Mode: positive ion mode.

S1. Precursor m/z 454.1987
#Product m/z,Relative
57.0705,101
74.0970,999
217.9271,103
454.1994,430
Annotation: Small ions: 74.0970 C4H12N+, 57.0705 C4H9+. Candidate ion formulas, none certain: C22H33NO7P+ (score 0.20, explains 62%). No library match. RT = 3.5 min

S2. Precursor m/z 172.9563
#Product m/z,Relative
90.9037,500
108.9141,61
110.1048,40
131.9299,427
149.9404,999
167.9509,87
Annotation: Likely inorganic or metal-containing ion. Estimated probability 0.80. RT = 3.5 min

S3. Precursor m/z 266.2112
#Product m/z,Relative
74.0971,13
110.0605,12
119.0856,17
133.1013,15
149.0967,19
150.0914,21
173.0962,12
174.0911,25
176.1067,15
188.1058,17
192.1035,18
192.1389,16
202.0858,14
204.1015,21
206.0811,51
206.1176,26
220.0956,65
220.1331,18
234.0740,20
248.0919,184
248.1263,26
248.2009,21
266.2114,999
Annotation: Best ion formula, uncertain: C16H28NO2+. The call may need more than this one scan. RT = 3.5 min

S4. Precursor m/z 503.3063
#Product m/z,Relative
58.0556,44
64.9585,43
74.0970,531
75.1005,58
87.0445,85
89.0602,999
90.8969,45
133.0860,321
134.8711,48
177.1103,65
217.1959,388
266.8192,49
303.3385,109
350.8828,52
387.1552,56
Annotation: Tentatively undecaethylene glycol, OCCOCCOCCOCCOCCOCCOCCOCCOCCOCCOCCO (C22H46O12, [M+H]+). This ion alone may not settle the call. Estimated probability 0.55. RT = 3.6 min.
Fragment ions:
- 87.0445 = C4H7O2+
- 89.0602 = C4H9O2+
- 133.0860 = C6H13O3+
- 217.1959 = C16H25+

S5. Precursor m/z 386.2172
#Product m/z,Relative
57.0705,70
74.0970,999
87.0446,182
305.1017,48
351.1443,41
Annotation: Best ion formula, uncertain: C19H32NO7+. This scan alone may not settle the call. Estimated probability 0.72. RT = 3.6 min.
Fragment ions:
- 57.0705 = C4H9+
- 87.0446 = C4H7O2+

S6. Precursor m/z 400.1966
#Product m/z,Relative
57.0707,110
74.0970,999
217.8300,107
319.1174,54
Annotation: Best ion formula, uncertain: C19H30NO8+. Estimated probability 0.85. RT = 3.6 min.
Fragment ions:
- 57.0707 = C4H9+

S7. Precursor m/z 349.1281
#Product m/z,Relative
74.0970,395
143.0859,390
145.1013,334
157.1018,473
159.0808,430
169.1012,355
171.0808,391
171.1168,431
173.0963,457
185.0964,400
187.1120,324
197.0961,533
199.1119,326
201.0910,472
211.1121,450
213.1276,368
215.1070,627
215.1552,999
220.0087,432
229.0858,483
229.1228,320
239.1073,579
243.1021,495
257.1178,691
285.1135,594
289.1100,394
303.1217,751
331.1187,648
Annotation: C18H21O7+; most likely C18H20O7 as [M+H]+. No structure assigned. Estimated probability 0.93. RT = 3.6 min.
Fragment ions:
- 143.0859 = C11H11+
- 145.1013 = C11H13+
- 157.1018 = C12H13+ (C6H8O7 lost)
- 159.0808 = C11H11O+ (C7H10O6 lost)
- 169.1012 = C13H13+ (C5H8O7 lost)
- 171.0808 = C12H11O+ (C6H10O6 lost)
- 171.1168 = C13H15+ (C5H6O7 lost)
- 173.0963 = C12H13O+ (C6H8O6 lost)
- 185.0964 = C13H13O+ (C5H8O6 lost)
- 187.1120 = C13H15O+ (C5H6O6 lost)
- 197.0961 = C14H13O+ (C4H8O6 lost)
- 199.1119 = C14H15O+ (C4H6O6 lost)
- 201.0910 = C13H13O2+ (C5H8O5 lost)
- 211.1121 = C15H15O+ (C3H6O6 lost)
- 213.1276 = C15H17O+ (C3H4O6 lost)
- 215.1070 = C14H15O2+ (C4H6O5 lost)
- 229.0858 = C14H13O3+ (C4H8O4 lost)
- 229.1228 = C15H17O2+ (C3H4O5 lost)
- 239.1073 = C16H15O2+ (C2H6O5 lost)
- 243.1021 = C15H15O3+ (C3H6O4 lost)
- 257.1178 = C16H17O3+ (C2H4O4 lost)
- 285.1135 = C17H17O4+ (CH2O2 + H2O lost)
- 331.1187 = C18H19O6+ (H2O lost)

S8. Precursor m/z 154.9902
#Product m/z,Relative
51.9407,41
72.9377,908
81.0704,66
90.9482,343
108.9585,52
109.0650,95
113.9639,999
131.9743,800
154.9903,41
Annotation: Likely inorganic or metal-containing ion. Estimated probability 0.80. RT = 3.6 min

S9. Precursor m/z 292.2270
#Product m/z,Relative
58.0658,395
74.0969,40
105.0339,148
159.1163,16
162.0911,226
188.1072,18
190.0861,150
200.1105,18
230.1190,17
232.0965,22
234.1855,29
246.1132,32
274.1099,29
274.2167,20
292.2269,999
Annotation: C18H30NO2+; most likely C18H29NO2 as [M+H]+. No structure assigned. Estimated probability 0.78. RT = 3.7 min.
Fragment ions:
- 58.0658 = C3H8N+
- 74.0969 = C4H12N+
- 105.0339 = C7H5O+ (C11H25NO lost)
- 159.1163 = C12H15+ (C6H15NO2 lost)
- 162.0911 = C10H12NO+ (C8H18O lost)
- 234.1855 = C15H24NO+ (C3H6O lost)
- 274.2167 = C18H28NO+ (H2O lost)
- 292.2269 = C18H30NO2+ (precursor)

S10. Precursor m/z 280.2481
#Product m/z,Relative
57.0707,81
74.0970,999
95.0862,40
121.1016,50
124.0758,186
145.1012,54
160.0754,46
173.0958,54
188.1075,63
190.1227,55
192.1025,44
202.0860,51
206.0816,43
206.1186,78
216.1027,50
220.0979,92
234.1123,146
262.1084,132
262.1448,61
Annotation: Small ions: 74.0970 C4H12N+. No formula scored well. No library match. RT = 3.7 min

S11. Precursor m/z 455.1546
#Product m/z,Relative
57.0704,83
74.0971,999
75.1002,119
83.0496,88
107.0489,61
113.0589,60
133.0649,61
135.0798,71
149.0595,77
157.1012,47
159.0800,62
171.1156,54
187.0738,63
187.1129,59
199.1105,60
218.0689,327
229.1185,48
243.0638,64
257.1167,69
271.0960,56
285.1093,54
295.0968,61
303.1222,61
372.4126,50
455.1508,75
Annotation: Small ions: 133.0649 C9H9O+, 83.0496 C5H7O+, 74.0971 C4H12N+, 57.0704 C4H9+. No formula scored well. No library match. RT = 3.8 min

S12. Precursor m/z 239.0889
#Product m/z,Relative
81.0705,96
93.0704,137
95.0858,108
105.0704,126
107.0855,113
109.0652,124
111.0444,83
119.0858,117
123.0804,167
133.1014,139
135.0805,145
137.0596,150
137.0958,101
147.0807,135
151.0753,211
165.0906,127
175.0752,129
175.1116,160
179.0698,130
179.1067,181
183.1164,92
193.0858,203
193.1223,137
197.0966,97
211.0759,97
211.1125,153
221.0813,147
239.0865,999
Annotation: Small ions: 123.0804 C8H11O+, 111.0444 C6H7O2+, 109.0652 C7H9O+, 107.0855 C8H11+, 95.0858 C7H11+, 93.0704 C7H9+, 81.0705 C6H9+. No formula scored well. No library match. RT = 3.8 min

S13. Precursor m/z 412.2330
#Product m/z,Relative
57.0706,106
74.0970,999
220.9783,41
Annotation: Best ion formula, uncertain: C21H34NO7+. Estimated probability 0.61. RT = 3.8 min.
Fragment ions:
- 57.0706 = C4H9+

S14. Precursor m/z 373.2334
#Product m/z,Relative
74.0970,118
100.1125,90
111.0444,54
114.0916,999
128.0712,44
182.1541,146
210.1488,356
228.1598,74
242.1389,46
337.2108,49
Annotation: Tentatively O=C(O)CCCCC(=O)NCCCCCCNC(=O)CCCCC(=O)O or a related isomer (C18H32N2O6, [M+H]+). Class: Carboxylic acids and derivatives. Estimated probability 0.51. RT = 3.9 min.
Possible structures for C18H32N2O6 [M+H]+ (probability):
- O=C(O)CCCCC(=O)NCCCCCCNC(=O)CCCCC(=O)O (0.24)
- not listed (0.76)
Fragment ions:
- 74.0970 = C4H12N+
- 100.1125 = C6H14N+
- 111.0444 = C6H7O2+
- 114.0916 = C6H12NO+
- 128.0712 = C6H10NO2+
- 182.1541 = C11H20NO+ (C7H13NO5 lost)
- 210.1488 = C12H20NO2+ (C6H13NO4 lost)
- 228.1598 = C12H22NO3+ (C6H11NO3 lost)
- 242.1389 = C12H20NO4+ (C6H13NO2 lost)

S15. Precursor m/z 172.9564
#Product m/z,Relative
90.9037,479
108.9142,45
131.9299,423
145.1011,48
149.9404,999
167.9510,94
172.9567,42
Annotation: Likely inorganic or metal-containing ion. Estimated probability 0.80. RT = 3.9 min

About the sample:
Source given for the study: environmental samples
Acquired on: Q Exactive
Setting: CTD cast seawater
Method: LC-MS/MS positive mode, Q Exactive
Material: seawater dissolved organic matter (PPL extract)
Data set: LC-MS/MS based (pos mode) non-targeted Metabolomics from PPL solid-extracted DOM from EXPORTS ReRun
Keywords: dom, EXPORTS, Marine Metabolomics
Accession: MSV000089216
